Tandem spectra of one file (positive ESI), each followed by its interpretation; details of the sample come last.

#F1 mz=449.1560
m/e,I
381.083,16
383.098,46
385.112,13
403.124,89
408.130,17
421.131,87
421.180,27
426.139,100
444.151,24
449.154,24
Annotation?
No formula scored well. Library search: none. Eluted at 373 s.

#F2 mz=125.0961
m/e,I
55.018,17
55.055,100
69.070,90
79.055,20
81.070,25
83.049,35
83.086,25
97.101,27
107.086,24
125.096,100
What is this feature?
C8H13O+; most likely C8H12O as [M+H]+. No structure assigned. Confidence 0.77. Eluted at 350 s.
Annotated peaks: 55.018 C3H3O+ (C5H10 lost); 55.055 C4H7+ (C4H6O lost); 69.070 C5H9+ (C3H4O lost); 79.055 C6H7+ (C2H6O lost); 81.070 C6H9+ (C2H4O lost); 83.049 C5H7O+ (C3H6 lost); 83.086 C6H11+ (C2H2O lost); 97.101 C7H13+ (CO lost); 107.086 C8H11+ (H2O lost); 125.096 precursor

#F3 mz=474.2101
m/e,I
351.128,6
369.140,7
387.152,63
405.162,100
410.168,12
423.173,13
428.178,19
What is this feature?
Candidate ion formulas, none certain: C18H37NO11P+ (score 0.17, explains 73%). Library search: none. Eluted at 373 s.

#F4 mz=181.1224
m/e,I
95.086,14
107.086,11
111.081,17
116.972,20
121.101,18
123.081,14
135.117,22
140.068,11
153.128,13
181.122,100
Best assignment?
C11H17O2+; most likely C11H16O2 as [M+H]+. No structure assigned. Confidence 0.82. Eluted at 316 s.
Annotated peaks: 95.086 C7H11+ (C4H6O2 lost); 107.086 C8H11+ (C3H6O2 lost); 111.081 C7H11O+ (C4H6O lost); 121.101 C9H13+ (C2H4O2 lost); 123.081 C8H11O+ (C3H6O lost); 135.117 C10H15+ (CH2O2 lost); 153.128 C10H17O+ (CO lost); 181.122 precursor

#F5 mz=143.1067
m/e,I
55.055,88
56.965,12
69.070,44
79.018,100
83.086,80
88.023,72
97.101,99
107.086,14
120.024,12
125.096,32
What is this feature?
C8H15O2+; most likely C8H14O2 as [M+H]+. No structure assigned. Confidence 0.83. Eluted at 349 s.
Annotated peaks: 55.055 C4H7+ (C4H8O2 lost); 69.070 C5H9+ (C3H6O2 lost); 83.086 C6H11+ (C2H4O2 lost); 97.101 C7H13+ (CH2O2 lost); 107.086 C8H11+ (2 H2O lost); 125.096 C8H13O+ (H2O lost)

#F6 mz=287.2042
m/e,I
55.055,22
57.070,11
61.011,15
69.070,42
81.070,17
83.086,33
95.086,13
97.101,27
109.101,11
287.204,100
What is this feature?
Ion formula probably C16H31O2S+. Another ion of the same compound would help confirm this. Confidence 0.60. Eluted at 325 s.
Annotated peaks: 55.055 C4H7+; 57.070 C4H9+; 61.011 C2H5S+; 69.070 C5H9+; 81.070 C6H9+; 83.086 C6H11+; 95.086 C7H11+; 97.101 C7H13+; 109.101 C8H13+; 287.204 precursor

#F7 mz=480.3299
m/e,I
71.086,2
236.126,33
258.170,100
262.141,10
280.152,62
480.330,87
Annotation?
Ion formula probably C25H47NNaO6+. Another ion of the same compound would help confirm this. Confidence 0.54. Eluted at 400 s.
Annotated peaks: 236.126 C11H19NNaO3+; 258.170 C13H24NO4+; 262.141 C13H21NNaO3+; 280.152 C13H23NNaO4+; 480.330 precursor

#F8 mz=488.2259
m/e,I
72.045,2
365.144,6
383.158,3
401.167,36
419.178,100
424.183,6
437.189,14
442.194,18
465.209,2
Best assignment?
Candidate ion formulas, none certain: C19H39NO11P+ (score 0.12, explains 73%). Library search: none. Eluted at 376 s.

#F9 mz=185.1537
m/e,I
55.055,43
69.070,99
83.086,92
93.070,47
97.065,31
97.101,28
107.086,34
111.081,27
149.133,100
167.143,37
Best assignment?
Likely delta-Undecalactone, CCCCCCC1CCCC(=O)O1 or a close isomer (C11H20O2, [M+H]+). Confidence 0.80. Eluted at 417 s.
Annotated peaks: 55.055 C4H7+; 69.070 C5H9+; 83.086 C6H11+; 93.070 C7H9+ (C4H12O2 lost); 97.065 C6H9O+ (C5H12O lost); 97.101 C7H13+ (C4H8O2 lost); 107.086 C8H11+ (C3H10O2 lost); 111.081 C7H11O+ (C4H10O lost); 149.133 C11H17+ (2 H2O lost); 167.143 C11H19O+ (H2O lost)
Structure candidates, most likely first: delta-Undecalactone, CCCCCCC1CCCC(=O)O1 as [M+H]+, p=16%; 11-hydroxyundecanoic acid, O=C(O)CCCCCCCCCCO as [M+H-H2O]+, p=6%; CCCCCCC1(C)CCC(=O)O1 as [M+H]+, p=4%; other, p=74%

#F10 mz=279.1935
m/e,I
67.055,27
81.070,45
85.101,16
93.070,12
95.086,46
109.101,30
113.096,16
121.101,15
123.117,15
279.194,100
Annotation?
Low-mass fragments fit 123.117 C9H15+, 121.101 C9H13+, 113.096 C7H13O+, 109.101 C8H13+, 95.086 C7H11+, 85.101 C6H13+, 81.070 C6H9+, 67.055 C5H7+. No formula scored well. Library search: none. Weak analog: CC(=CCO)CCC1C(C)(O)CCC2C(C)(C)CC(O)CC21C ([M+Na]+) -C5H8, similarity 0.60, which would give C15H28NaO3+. Eluted at 331 s.

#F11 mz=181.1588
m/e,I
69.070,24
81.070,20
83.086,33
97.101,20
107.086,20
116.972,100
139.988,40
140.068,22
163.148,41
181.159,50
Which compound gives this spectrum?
Ion formula C12H21O+; adduct and structure open. Confidence 1.00. Eluted at 417 s.
Annotated peaks: 69.070 C5H9+; 81.070 C6H9+; 83.086 C6H11+ (C6H10O lost); 97.101 C7H13+ (C5H8O lost); 107.086 C8H11+ (C4H10O lost); 163.148 C12H19+ (H2O lost); 181.159 precursor

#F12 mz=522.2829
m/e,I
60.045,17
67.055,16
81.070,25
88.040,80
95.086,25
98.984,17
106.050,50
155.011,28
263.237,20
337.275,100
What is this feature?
A weak lead: LPS 18:2, C24H44NO9P, [M+H]+. Confidence 0.66. Eluted at 353 s.
Annotated peaks: 60.045 C2H6NO+; 67.055 C5H7+; 81.070 C6H9+; 88.040 C3H6NO2+; 95.086 C7H11+; 98.984 H4O4P+; 106.050 C3H8NO3+; 155.011 C3H8O5P+; 263.237 C18H31O+; 337.275 C21H37O3+

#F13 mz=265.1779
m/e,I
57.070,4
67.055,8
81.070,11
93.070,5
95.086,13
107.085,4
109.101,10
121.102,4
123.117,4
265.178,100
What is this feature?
Low-mass fragments fit 123.117 C9H15+, 109.101 C8H13+, 107.085 C8H11+, 95.086 C7H11+, 81.070 C6H9+, 67.055 C5H7+, 57.070 C4H9+. No formula scored well. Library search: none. Eluted at 315 s.

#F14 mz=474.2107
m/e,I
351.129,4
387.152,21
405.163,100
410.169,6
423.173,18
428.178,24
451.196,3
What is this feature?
Candidate ion formulas, none certain: C18H37NO11P+ (score 0.11, explains 63%). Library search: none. Eluted at 351 s.

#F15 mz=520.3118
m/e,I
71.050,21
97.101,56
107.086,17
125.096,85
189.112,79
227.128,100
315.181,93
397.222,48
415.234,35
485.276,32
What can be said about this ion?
Ion formula probably C25H46NO10+. Eluted at 344 s.
Annotated peaks: 71.050 C4H7O+; 97.101 C7H13+; 107.086 C8H11+; 125.096 C8H13O+; 189.112 C9H17O4+; 227.128 C12H19O4+; 315.181 C16H27O6+; 415.234 C21H35O8+; 485.276 C25H41O9+ (H2O + NH3 lost)

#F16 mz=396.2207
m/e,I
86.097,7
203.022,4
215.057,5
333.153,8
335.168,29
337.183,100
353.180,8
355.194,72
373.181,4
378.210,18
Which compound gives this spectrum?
Losses from the precursor: H2O to 378.210. Candidate ion formulas, none certain: C21H34NO4S+ (score 0.88, explains 70%). Assuming C21H34NO4S+: fragment formulas: 378.210 C21H32NO3S+, 355.194 C19H31O4S+, 337.183 C19H29O3S+, 335.168 C19H27O3S+, 333.153 C19H25O3S+, 86.097 C5H12N+. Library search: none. Eluted at 416 s.

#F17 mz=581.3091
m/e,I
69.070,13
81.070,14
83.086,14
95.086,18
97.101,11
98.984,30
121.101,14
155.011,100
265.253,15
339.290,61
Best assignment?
A weak lead: LPI 18:1, C27H51O12P, [M+H-H2O]+. Confidence 0.54. Eluted at 368 s.
Annotated peaks: 69.070 C5H9+; 81.070 C6H9+; 83.086 C6H11+; 95.086 C7H11+; 97.101 C7H13+; 98.984 H4O4P+; 121.101 C9H13+; 155.011 C3H8O5P+; 265.253 C18H33O+; 339.290 C21H39O3+

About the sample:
Acquired on: Q Exactive
Run type: medium control
Treatment: iron added
Title: Cheese culture extracts 20190516
